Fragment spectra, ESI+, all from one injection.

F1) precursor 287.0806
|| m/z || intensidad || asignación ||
|| 177.0669 || 999 || C7H14O3P+ ||
|| 143.0314 || 47 ||  ||
|| 193.2044 || 47 ||  ||
|| 70.9207 || 28 ||  ||
|| 254.0748 || 22 ||  ||
|| 111.1434 || 20 ||  ||
|| 80.0567 || 18 ||  ||
Best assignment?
[M+H]+ of C9H20O6P2; best candidate, uncertain: CCC1(COP(C)(=O)OC)COP(C)(=O)OC1. A better scan would help confirm this. RT = 8.0 min.
Candidates for C9H20O6P2 [M+H]+, with the chance of each: CCC1(COP(C)(=O)OC)COP(C)(=O)OC1, p=66% | not listed, p=34%

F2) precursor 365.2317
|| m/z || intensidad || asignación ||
|| 347.2208 || 999 || C21H31O4+ loss of H2O ||
|| 329.2101 || 267 || C21H29O3+ loss of 2 H2O ||
|| 341.3602 || 131 ||  ||
|| 335.2211 || 110 || C20H31O4+ loss of CH2O ||
|| 317.2099 || 62 || C20H29O3+ loss of CH4O2 ||
|| 143.0351 || 58 ||  ||
|| 311.2003 || 55 || C21H27O2+ loss of 3 H2O ||
|| 341.3217 || 54 ||  ||
|| 193.1871 || 50 ||  ||
|| 191.7694 || 45 ||  ||
|| 193.2283 || 37 ||  ||
|| 343.1048 || 31 ||  ||
|| 193.1625 || 27 ||  ||
|| 353.2086 || 27 ||  ||
|| 193.2061 || 25 ||  ||
|| 94.9652 || 20 ||  ||
|| 341.1557 || 20 ||  ||
|| 319.3480 || 20 ||  ||
|| 269.1909 || 19 ||  ||
|| 290.1626 || 19 ||  ||
|| 225.1476 || 18 ||  ||
|| 349.0116 || 18 ||  ||
What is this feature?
[M+H]+ of C21H32O5; best candidate, uncertain: Tetrahydrocortisone, CC12CCC(O)CC1CCC1C2C(=O)CC2(C)C1CCC2(O)C(=O)CO. A better scan would help confirm this. RT = 7.3 min.
Candidates for C21H32O5 [M+H]+, with the chance of each: Tetrahydrocortisone, CC12CCC(O)CC1CCC1C2C(=O)CC2(C)C1CCC2(O)C(=O)CO, p=53% | not listed, p=47%

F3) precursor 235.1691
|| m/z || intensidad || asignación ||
|| 217.1583 || 999 || C15H21O+ loss of H2O ||
|| 137.0593 || 536 || C8H9O2+ loss of C7H14 ||
|| 189.1634 || 379 || C14H21+ loss of CH2O2 ||
|| 147.1165 || 304 || C11H15+ loss of C4H8O2 ||
|| 179.1064 || 296 || C11H15O2+ loss of C4H8 ||
|| 111.0799 || 204 || C7H11O+ ||
|| 217.1219 || 193 ||  ||
|| 193.1530 || 133 ||  ||
|| 143.0294 || 114 ||  ||
|| 193.0758 || 114 ||  ||
|| 193.0934 || 106 ||  ||
|| 193.1680 || 97 ||  ||
|| 145.1011 || 84 || C11H13+ loss of C4H10O2 ||
|| 193.1930 || 71 ||  ||
|| 193.2104 || 60 ||  ||
|| 161.1316 || 60 || C12H17+ loss of C3H6O2 ||
|| 193.1281 || 57 ||  ||
|| 109.1005 || 55 || C8H13+ ||
|| 193.0567 || 54 ||  ||
|| 193.2311 || 48 ||  ||
|| 175.1477 || 46 || C13H19+ loss of C2H4O2 ||
What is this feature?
Ion C15H23O2+, likely [M+H]+ of C15H22O2; structure open. RT = 6.9 min.
Candidates for C15H22O2 [M+H]+, with the chance of each: Valerenic acid, CC(=CC1CCC(C)C2CCC(C)=C12)C(=O)O, p=15% | Sclerosporin, CC1=CC2C(CC1)C(C(=O)O)=CCC2C(C)C, p=4% | C=C(C)C1CCC(C)C2CCC(C(=O)O)=CC12, p=3% | not listed, p=78%

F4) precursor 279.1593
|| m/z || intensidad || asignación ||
|| 261.1479 || 999 || C16H21O3+ loss of H2O ||
|| 165.0905 || 669 || C10H13O2+ ||
|| 143.0278 || 125 ||  ||
|| 193.1682 || 102 ||  ||
|| 193.1496 || 85 ||  ||
|| 193.2407 || 78 ||  ||
|| 193.2008 || 78 ||  ||
|| 193.2214 || 77 ||  ||
|| 193.1861 || 66 ||  ||
|| 168.1208 || 60 ||  ||
|| 245.1737 || 45 ||  ||
|| 144.0718 || 43 ||  ||
|| 119.8993 || 40 ||  ||
|| 273.9185 || 40 ||  ||
Which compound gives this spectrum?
[M+H]+ of C16H22O4, probably alpha-Cehc, Cc1c(C)c2c(c(C)c1O)CCC(C)(CCC(=O)O)O2. Likely class: Benzopyrans. RT = 7.0 min.
Candidates for C16H22O4 [M+H]+, with the chance of each: alpha-Cehc, Cc1c(C)c2c(c(C)c1O)CCC(C)(CCC(=O)O)O2, p=81% | alpha-tocopheronolactone, Cc1c(C)c(O)c(CCC2(C)CCC(=O)O2)c(C)c1O, p=4% | not listed, p=15%

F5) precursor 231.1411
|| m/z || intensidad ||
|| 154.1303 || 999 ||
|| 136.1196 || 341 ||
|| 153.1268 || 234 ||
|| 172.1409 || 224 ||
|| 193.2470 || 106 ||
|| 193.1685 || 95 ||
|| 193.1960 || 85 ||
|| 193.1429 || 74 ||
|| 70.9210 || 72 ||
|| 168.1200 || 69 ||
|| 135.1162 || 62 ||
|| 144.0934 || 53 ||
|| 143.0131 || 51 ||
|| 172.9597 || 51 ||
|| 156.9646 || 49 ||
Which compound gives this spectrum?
Composition C12H23O2S+; not identified further. A better scan would help confirm this. Some main peaks are unassigned, so the spectrum may be mixed. RT = 7.7 min

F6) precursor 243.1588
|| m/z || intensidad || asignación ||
|| 85.0280 || 999 || C4H5O2+ ||
|| 71.0850 || 402 || C5H11+ ||
|| 57.0693 || 211 || C4H9+ ||
|| 143.0320 || 176 ||  ||
|| 193.1874 || 144 ||  ||
|| 193.1797 || 137 ||  ||
|| 193.2366 || 107 ||  ||
|| 193.1389 || 103 ||  ||
|| 168.1266 || 89 ||  ||
|| 70.9211 || 81 ||  ||
|| 193.1550 || 79 ||  ||
|| 156.9794 || 79 ||  ||
|| 193.1172 || 76 ||  ||
|| 173.0688 || 63 ||  ||
|| 181.0561 || 59 ||  ||
|| 164.1866 || 59 ||  ||
|| 57.9864 || 56 ||  ||
|| 214.9115 || 51 ||  ||
|| 173.0451 || 50 ||  ||
|| 202.8335 || 45 ||  ||
Annotation?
Ion formula probably C13H23O4+. RT = 7.7 min

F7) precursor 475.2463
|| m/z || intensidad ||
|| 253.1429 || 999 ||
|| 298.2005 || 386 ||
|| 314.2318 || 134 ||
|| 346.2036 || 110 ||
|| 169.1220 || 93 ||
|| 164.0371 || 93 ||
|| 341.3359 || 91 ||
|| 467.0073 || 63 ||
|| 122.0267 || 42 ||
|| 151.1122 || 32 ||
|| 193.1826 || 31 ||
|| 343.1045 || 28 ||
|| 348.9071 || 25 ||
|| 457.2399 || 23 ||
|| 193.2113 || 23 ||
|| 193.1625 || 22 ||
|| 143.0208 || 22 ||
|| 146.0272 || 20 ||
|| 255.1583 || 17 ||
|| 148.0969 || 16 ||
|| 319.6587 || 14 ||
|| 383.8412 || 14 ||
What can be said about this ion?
Mass differences fit C5H7NO3 to 346.2036. Tentative formulas, best first: C22H39N2O7S+ (72% of fragment height). RT = 7.0 min

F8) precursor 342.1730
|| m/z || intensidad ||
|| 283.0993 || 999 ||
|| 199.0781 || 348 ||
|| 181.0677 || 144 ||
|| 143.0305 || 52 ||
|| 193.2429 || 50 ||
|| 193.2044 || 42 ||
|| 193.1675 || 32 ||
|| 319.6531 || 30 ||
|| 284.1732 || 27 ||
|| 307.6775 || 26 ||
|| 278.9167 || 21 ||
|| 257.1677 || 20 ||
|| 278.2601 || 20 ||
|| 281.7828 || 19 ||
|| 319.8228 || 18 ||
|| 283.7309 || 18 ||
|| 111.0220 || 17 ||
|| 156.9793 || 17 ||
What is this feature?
Mass differences fit C3H9N to 283.0993. Tentative formulas, best first: C17H28NO4S+ (45% of fragment height). RT = 8.0 min

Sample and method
Organism or sample type: Homo sapiens
Acquired on: LTQ Orbitrap
Method: positive ionization, DDA, LTQ Orbitrap
Time: 360 min
Material: urine
Treatment: blueberry (Vaccinium corymbosum) supplement
Study: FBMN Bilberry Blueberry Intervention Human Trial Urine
Keywords: Metabolomics, Clinical trial, Human Urine, High Resolution LC-MS
MassIVE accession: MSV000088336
